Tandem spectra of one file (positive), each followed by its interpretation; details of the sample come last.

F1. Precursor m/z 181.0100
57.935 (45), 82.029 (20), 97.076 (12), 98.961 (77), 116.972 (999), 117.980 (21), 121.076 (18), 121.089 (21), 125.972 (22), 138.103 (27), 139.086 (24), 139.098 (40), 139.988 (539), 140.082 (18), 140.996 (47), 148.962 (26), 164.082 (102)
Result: Reads as inorganic or metal-containing ion. A better scan would help confirm this. RT = 409 s

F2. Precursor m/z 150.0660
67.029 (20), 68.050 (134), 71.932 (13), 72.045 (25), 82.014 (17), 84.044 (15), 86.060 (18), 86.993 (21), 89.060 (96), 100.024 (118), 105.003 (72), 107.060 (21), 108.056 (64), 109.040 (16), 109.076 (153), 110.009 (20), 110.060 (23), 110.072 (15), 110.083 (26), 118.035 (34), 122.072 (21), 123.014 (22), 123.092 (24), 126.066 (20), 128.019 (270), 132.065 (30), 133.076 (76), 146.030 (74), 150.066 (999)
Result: Composition C7H8N3O+; not identified further. A better scan would help confirm this. RT = 408 s

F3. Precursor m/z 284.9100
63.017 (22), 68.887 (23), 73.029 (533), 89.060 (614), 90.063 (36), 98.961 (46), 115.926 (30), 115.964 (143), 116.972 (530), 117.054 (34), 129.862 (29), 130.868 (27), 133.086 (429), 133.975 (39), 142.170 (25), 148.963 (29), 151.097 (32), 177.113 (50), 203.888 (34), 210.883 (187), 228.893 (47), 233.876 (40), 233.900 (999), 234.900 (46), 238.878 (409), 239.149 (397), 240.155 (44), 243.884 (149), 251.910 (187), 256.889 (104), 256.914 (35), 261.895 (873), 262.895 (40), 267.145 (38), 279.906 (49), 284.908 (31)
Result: Reads as inorganic or metal-containing ion. RT = 405 s

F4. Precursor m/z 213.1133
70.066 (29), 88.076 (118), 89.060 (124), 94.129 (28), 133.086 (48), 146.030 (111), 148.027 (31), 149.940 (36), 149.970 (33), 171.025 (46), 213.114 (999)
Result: Reads as inorganic or metal-containing ion. A better scan would help confirm this. RT = 409 s

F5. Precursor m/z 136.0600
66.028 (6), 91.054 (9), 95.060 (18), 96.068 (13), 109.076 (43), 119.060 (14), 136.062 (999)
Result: Tentative composition C4H10NO4+. A better scan would help confirm this. RT = 409 s

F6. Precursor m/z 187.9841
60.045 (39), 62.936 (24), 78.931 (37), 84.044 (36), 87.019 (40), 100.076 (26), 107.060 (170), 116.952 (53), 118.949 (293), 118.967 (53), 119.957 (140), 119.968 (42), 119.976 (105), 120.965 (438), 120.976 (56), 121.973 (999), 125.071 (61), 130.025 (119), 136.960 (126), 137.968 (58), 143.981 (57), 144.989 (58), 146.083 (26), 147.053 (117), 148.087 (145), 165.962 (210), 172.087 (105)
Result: Reads as inorganic or metal-containing ion. RT = 408 s

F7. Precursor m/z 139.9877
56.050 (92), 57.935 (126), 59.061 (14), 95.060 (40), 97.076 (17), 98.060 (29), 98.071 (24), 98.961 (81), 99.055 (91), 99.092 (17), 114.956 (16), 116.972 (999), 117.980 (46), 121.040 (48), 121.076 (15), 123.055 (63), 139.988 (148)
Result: Likely nickel adduct ion: NiC4H6N2+. RT = 409 s

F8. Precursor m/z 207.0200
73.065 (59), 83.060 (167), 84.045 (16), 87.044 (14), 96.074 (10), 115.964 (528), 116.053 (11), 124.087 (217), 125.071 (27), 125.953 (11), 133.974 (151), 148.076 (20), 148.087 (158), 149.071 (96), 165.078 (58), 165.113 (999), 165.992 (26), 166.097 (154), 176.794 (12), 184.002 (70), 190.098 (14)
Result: Formula: undetermined. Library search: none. RT = 405 s

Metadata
Source given for the study: environmental samples
MS platform: Q Exactive
Preparation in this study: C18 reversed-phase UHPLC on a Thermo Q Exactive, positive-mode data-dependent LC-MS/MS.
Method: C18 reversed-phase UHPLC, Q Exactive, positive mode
Study: EMP 500 Metabolomics
Keywords: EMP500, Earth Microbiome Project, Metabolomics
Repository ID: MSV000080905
